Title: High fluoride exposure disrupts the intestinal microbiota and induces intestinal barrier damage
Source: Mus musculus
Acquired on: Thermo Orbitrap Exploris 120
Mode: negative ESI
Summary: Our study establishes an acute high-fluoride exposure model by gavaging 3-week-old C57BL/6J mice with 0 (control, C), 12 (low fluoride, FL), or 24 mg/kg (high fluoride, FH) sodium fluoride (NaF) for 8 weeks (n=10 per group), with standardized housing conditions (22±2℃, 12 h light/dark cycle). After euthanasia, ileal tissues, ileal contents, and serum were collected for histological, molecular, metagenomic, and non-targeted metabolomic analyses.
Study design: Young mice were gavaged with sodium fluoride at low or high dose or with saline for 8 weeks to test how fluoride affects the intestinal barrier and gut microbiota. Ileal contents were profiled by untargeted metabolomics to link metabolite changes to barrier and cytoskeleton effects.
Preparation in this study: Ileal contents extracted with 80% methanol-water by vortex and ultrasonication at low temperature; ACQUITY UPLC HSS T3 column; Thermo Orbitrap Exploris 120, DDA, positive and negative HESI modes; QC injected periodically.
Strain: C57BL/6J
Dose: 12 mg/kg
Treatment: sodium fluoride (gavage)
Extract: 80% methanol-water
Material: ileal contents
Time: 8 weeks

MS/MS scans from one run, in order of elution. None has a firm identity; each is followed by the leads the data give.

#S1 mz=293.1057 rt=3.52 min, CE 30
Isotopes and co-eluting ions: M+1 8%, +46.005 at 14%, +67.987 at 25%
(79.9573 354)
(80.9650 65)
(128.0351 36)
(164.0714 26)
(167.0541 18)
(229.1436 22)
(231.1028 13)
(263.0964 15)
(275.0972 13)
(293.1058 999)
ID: Candidate ion formulas, none certain: C12H21O6S- (score 0.20, explains 57%).

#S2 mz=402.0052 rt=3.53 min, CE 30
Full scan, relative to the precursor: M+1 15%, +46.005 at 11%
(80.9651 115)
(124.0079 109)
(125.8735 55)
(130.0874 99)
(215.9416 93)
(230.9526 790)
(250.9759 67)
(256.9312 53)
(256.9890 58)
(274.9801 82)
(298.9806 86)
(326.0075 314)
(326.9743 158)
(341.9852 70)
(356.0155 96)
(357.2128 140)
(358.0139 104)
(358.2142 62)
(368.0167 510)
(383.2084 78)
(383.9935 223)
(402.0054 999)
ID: Mass differences fit H2O to 383.9935, H2S to 368.0167, C2H5NO2 to 326.9743.

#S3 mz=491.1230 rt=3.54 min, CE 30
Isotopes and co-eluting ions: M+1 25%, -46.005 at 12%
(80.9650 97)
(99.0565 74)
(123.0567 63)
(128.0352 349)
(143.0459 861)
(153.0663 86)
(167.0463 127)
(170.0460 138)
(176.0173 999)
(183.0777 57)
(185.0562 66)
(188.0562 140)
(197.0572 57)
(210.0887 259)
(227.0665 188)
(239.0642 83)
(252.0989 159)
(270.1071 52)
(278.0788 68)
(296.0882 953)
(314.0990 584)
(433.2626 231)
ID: Candidate ion formulas, none certain: C21H23N4O8S- (score 0.15, explains 87%).

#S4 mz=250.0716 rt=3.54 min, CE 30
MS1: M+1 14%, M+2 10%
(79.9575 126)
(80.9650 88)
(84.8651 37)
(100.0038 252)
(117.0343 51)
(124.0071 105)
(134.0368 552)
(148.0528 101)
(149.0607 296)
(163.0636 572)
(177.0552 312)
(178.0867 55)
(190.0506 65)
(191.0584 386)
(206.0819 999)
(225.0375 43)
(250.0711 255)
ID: Tentatively N-feruloylglycine, COc1cc(C=CC(=O)NCC(=O)O)ccc1O (C12H13NO5, [M-H]-). Class: Carboxylic acids and derivatives.
Structure candidates for C12H13NO5 [M-H]-, most likely first: N-feruloylglycine, COc1cc(C=CC(=O)NCC(=O)O)ccc1O, p=0.52; something else, p=0.48
Peak formulas, by exact mass: m/z 100.0038 C3H2NO3-; m/z 117.0343 C8H5O-; m/z 134.0368 C8H6O2-•; m/z 148.0528 C9H8O2-•; m/z 149.0607 C9H9O2-; m/z 163.0636 C9H9NO2-•; m/z 177.0552 C10H9O3- (loss of C2H3NO2); m/z 178.0867 C10H12NO2- (loss of C2O3); m/z 190.0506 C10H8NO3- (loss of C2H4O2); m/z 191.0584 C10H9NO3-•; m/z 206.0819 C11H12NO3- (loss of CO2); m/z 250.0711 precursor

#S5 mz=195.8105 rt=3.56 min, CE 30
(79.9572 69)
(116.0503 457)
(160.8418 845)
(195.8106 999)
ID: Reads as inorganic or metal-containing ion. The spectrum may be mixed.

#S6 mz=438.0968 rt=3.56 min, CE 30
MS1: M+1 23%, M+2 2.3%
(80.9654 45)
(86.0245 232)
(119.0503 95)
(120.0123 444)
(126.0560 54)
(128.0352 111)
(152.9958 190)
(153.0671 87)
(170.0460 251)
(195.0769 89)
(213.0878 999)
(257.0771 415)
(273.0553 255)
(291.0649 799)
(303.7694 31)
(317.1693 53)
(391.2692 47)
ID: Candidate ion formulas, none certain: C18H20N3O8S- (score 0.88, explains 81%). If right, neutral C18H21N3O8S, [M-H]-. If C18H20N3O8S-: fragments: 291.0649 C10H15N2O6S-, 273.0553 C10H13N2O5S-, 257.0771 C10H13N2O6-, 213.0878 C9H13N2O4-, 195.0769 C9H11N2O3-, 170.0460 C7H8NO4-, 153.0671 C7H9N2O2-, 128.0352 C5H6NO3-, 126.0560 C6H8NO2-, 120.0123 C3H6NO2S-, 119.0503 C8H7O-, 86.0245 C3H4NO2-, 80.9654 HO3S-.

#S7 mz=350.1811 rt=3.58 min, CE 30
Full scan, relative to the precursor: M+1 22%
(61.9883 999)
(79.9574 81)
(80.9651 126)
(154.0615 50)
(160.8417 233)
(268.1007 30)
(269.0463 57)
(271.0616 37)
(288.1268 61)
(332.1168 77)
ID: Candidate ion formulas, none certain: C15H28NO8- (score 0.29, explains 25%).

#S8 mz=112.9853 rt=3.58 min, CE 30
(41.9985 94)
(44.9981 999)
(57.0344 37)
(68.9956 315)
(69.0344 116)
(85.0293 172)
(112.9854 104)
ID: Likely formula C2HF3O2 ([M-H]-, ion C2F3O2-).

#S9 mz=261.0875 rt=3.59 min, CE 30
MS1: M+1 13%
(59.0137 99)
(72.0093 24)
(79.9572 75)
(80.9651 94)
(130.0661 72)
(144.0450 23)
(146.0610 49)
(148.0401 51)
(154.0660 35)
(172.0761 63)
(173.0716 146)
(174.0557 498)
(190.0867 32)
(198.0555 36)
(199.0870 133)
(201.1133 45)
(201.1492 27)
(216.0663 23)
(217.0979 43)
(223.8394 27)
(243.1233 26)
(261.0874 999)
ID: Tentative composition C13H13N2O4-.
Peak formulas, by exact mass: m/z 59.0137 C2H3O2-; m/z 72.0093 C2H2NO2-; m/z 130.0661 C9H8N-; m/z 144.0450 C9H6NO-; m/z 146.0610 C9H8NO-; m/z 148.0401 C8H6NO2-; m/z 154.0660 C11H8N-; m/z 172.0761 C11H10NO- (loss of C2H3NO3); m/z 173.0716 C10H9N2O- (loss of C3H4O3); m/z 174.0557 C10H8NO2- (loss of C3H5NO2); m/z 190.0867 C11H12NO2- (loss of C2HNO2); m/z 198.0555 C12H8NO2- (loss of CH5NO2); m/z 199.0870 C12H11N2O- (loss of CH2O3); m/z 216.0663 C12H10NO3- (loss of CH3NO); m/z 217.0979 C12H13N2O2- (loss of CO2); m/z 261.0874 precursor

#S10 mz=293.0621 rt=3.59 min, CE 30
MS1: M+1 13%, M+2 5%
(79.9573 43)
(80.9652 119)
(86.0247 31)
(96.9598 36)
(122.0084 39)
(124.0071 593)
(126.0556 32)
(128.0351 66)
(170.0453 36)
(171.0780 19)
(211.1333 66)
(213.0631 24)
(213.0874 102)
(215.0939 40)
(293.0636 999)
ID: Likely formula C10H16N2O6S ([M-H]-, ion C10H15N2O6S-). Class: Carboxylic acids and derivatives. What was isolated is the M+2 isotope of that ion.

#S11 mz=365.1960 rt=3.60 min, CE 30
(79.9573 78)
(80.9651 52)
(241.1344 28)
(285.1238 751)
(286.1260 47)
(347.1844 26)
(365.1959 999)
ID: Tentative composition C20H29O6-. The spectrum may be mixed.

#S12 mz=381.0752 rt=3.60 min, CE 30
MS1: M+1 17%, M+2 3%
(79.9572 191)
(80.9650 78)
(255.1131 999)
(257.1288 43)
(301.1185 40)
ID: Candidate ion formulas, none certain: C16H17N2O7S- (score 0.89, explains 82%). If right, neutral C16H18N2O7S, [M-H]-. If C16H17N2O7S-: fragment formulas: 257.1288 C15H17N2O2-, 255.1131 C15H15N2O2-, 80.9650 HO3S-.

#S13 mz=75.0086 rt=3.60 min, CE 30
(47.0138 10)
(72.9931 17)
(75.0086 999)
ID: The ion is C2H3O3-. Possibly formed in the source.

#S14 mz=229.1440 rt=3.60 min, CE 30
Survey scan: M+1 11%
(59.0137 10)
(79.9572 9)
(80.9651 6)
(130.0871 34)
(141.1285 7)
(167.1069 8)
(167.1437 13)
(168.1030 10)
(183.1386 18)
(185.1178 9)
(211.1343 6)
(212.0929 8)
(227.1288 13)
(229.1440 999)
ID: The ion is C12H21O4-.

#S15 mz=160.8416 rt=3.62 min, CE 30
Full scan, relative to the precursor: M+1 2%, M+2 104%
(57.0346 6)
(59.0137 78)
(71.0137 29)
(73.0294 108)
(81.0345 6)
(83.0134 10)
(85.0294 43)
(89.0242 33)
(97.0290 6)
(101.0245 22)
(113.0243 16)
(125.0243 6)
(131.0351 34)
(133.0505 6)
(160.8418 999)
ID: Unknown.

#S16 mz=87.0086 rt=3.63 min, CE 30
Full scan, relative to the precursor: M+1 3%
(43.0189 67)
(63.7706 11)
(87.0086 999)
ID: The ion is C3H3O3-. This scan alone may not settle the call.
Peak formulas, by exact mass: m/z 43.0189 C2H3O- (loss of CO2); m/z 87.0086 precursor

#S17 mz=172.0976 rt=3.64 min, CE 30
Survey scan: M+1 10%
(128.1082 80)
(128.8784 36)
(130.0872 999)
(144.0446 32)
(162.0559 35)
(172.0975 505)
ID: Tentatively N-acetyl-l-leucine, CC(=O)NC(CC(C)C)C(=O)O or a related isomer (C8H15NO3, [M-H]-). Class: Carboxylic acids and derivatives.
Structure candidates for C8H15NO3 [M-H]-, most likely first: N-acetyl-l-leucine, CC(=O)NC(CC(C)C)C(=O)O, p=0.52; N-Acetyl-allo-isoleucine, CCC(C)C(NC(C)=O)C(=O)O, p=0.19; something else, p=0.29
Peak formulas, by exact mass: m/z 128.1082 C7H14NO- (loss of CO2); m/z 130.0872 C6H12NO2- (loss of C2H2O); m/z 172.0975 precursor

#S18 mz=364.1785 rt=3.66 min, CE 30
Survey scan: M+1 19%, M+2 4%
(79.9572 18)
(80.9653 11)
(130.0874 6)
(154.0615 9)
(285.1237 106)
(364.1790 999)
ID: Candidate ion formulas, none certain: C18H27N3O3P- (score 0.15, explains 68%).

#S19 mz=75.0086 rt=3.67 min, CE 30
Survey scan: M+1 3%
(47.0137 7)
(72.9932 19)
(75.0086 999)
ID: The ion is C2H3O3-. Possibly formed in the source.

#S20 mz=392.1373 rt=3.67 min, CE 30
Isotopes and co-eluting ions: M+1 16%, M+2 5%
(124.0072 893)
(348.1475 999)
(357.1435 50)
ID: Tentative composition C16H26NO8S-.
Peak formulas, by exact mass: m/z 124.0072 C2H6NO3S-; m/z 348.1475 C15H26NO6S- (loss of CO2)

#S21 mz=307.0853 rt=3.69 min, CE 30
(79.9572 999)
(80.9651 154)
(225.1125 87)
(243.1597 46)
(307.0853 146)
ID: Likely formula C12H20O7S ([M-H]-, ion C12H19O7S-). This scan alone may not settle the call. The spectrum may be mixed.
Peak formulas, by exact mass: m/z 80.9651 HO3S-; m/z 225.1125 C12H17O4- (loss of H2O3S); m/z 307.0853 precursor

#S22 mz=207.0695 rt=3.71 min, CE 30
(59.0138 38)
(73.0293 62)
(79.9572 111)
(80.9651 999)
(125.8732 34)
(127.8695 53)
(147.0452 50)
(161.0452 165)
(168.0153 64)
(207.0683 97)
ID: Candidate ion formulas, none certain: C8H15O4S- (score 0.50, explains 47%). If right, neutral C8H16O4S, [M-H]-. If C8H15O4S-: peaks explained: 80.9651 HO3S-, 73.0293 C3H5O2-. The spectrum may be mixed.
